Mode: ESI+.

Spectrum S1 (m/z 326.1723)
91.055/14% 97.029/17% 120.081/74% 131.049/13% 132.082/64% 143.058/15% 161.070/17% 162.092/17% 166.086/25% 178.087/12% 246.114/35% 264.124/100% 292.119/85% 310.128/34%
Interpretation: Fragments with one fitting formula: 120.081 C8H10N+, 97.029 C5H5O2+, 91.055 C7H7+. Commonly read as 120.081 (phenylalanine immonium), though other structures fit. Eluted at 1.3 min.

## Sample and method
Sample origin: Enterococcus faecium
MS platform: maXis
Extract: methanol
Strain: Enterococcus faecium ERV165
Material: bacterial culture
Time: 72 h anaerobic incubation
Medium: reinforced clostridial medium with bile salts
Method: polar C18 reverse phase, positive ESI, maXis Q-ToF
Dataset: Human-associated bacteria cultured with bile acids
